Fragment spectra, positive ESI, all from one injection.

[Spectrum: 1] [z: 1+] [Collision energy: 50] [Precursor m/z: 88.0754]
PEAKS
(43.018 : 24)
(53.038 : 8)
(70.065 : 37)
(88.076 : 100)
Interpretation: Ion C4H10NO+, likely [M+H]+ of C4H9NO; structure open. It comes off at 490 s.
Peak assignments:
  43.018 C2H3O+ loss of C2H7N
  53.038 C4H5+ loss of H2O + NH3
  70.065 C4H8N+ loss of H2O
  88.076 C4H10NO+ (precursor)
Candidates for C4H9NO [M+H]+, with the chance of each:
  2-(1-Aziridinyl)ethanol, OCCN1CC1: 17%
  3-amino-2-methylprop-2-en-1-ol, CC(=CN)CO: 3%
  other: 80%

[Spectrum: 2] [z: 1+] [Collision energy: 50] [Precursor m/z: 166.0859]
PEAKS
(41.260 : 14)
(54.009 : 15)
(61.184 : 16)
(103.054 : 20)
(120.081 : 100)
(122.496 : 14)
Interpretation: Ion C9H12NO2+, likely [M+H]+ of C9H11NO2; structure open. It comes off at 490 s.
Peak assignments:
  103.054 C8H7+ loss of CH5NO2
  120.081 C8H10N+ loss of CH2O2
Candidates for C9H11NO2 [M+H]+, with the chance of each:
  Phenylalanine, NC(Cc1ccccc1)C(=O)O: 37%
  other: 63%

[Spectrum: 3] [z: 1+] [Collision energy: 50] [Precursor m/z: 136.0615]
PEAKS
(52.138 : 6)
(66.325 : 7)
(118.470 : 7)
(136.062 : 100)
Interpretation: Composition C5H6N5+; not identified further. This scan alone may not settle the call. It comes off at 490 s.

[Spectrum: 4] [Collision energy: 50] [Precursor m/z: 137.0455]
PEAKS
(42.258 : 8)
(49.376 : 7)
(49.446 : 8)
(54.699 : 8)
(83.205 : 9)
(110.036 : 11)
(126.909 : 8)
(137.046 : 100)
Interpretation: Composition C5H5N4O+; not identified further. This scan alone may not settle the call. It comes off at 490 s.

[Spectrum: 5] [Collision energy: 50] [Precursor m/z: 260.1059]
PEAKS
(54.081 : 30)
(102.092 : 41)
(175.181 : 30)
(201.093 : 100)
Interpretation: Tentative composition C10H18N3O3S+. It comes off at 490 s.

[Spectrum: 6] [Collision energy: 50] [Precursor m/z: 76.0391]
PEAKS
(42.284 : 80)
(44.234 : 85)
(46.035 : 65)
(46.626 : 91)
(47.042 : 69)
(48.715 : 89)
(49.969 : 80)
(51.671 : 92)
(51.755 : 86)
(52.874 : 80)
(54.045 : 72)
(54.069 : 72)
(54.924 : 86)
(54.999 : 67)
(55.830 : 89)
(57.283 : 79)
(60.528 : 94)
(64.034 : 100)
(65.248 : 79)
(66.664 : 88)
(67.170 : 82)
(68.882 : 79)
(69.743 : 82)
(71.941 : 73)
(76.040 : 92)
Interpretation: Tentative composition C2H6NO2+. This scan alone may not settle the call. Some main peaks are unassigned, so the spectrum may be mixed. It comes off at 490 s.

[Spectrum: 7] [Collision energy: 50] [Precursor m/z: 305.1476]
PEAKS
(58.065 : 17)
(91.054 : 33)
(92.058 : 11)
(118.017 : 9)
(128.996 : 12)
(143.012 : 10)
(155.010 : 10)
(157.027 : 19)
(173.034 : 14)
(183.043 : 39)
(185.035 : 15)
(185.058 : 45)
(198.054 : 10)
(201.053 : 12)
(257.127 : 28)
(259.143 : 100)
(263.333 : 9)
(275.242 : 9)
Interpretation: Mass differences fit CH2O2 to 259.143. Small ions: 91.054 C7H7+, 58.065 C3H8N+. Commonly read as 91.054 (benzyl or tropylium), though other structures fit. No formula scored well. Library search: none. It comes off at 491 s.

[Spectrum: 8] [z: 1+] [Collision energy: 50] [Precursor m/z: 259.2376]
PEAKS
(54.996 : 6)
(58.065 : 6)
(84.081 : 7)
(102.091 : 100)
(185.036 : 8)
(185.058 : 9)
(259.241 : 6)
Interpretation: Tentative composition C14H31N2O2+. It comes off at 491 s.
Peak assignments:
  58.065 C3H8N+
  84.081 C5H10N+ loss of C9H21NO2
  102.091 C5H12NO+ loss of C9H19NO
  259.241 C14H31N2O2+ (precursor)
Candidates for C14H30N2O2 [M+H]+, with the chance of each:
  CNC1C(CN(C)CC(C)O)C(C)(C)OC1(C)C: 12%
  other: 88%

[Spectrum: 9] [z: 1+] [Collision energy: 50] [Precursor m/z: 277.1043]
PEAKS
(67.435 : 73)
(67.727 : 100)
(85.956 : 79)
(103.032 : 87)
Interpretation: Tentative composition C10H22KO6+. Another ion of the same compound would help confirm this. Some main peaks are unassigned, so the spectrum may be mixed. It comes off at 491 s.

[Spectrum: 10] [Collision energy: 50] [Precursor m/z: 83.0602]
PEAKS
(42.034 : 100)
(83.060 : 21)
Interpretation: Composition C4H7N2+; not identified further. This scan alone may not settle the call. It comes off at 491 s.
Peak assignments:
  42.034 C2H4N+ loss of C2H3N
  83.060 C4H7N2+ (precursor)

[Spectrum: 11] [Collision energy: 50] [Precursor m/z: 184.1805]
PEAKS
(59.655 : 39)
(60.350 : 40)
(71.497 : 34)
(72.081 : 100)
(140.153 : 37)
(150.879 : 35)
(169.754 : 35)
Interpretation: Ion C10H22N3+, likely [M+H]+ of C10H21N3; structure open. Some main peaks are unassigned, so the spectrum may be mixed. It comes off at 491 s.

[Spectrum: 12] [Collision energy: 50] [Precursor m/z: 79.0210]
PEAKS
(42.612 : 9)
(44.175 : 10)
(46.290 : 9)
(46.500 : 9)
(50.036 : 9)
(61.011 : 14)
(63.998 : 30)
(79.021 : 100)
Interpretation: Ion C2H7OS+, likely [M+H]+ of C2H6OS; structure open. It comes off at 491 s.

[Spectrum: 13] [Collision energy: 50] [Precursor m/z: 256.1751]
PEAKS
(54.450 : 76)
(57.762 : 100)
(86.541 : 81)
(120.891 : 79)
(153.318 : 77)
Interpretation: Composition C10H26NO6+; not identified further. Another ion of the same compound would help confirm this. Some main peaks are unassigned, so the spectrum may be mixed. It comes off at 491 s.

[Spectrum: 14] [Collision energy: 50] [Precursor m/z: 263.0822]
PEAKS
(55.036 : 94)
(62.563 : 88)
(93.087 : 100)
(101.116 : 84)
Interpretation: Composition C8H20KN2O3S+; not identified further. Another ion of the same compound would help confirm this. Some main peaks are unassigned, so the spectrum may be mixed. It comes off at 491 s.

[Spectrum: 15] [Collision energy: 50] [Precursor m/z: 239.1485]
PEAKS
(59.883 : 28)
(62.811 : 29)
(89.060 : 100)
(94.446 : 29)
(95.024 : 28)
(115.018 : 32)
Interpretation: Ion C10H23O6+, likely [M+H]+ of C10H22O6; structure open. It comes off at 492 s.

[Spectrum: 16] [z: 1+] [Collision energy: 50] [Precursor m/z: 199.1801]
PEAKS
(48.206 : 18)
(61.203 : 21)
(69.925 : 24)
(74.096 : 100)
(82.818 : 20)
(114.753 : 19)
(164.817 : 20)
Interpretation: Ion C11H23N2O+, likely [M+H]+ of C11H22N2O; structure open. Some main peaks are unassigned, so the spectrum may be mixed. It comes off at 492 s.

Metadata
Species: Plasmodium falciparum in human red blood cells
Instrument: Thermo Orbitrap Exploris 240
Sample metadata: material: red blood cells; treatment: vehicle (DMSO); strain: PfD7-GFP; time: 8 h; health: infected; chromatography: HILIC; Atlantis Premier BEH Z-HILIC (100 x 2.1mm, 1.7um)
Project: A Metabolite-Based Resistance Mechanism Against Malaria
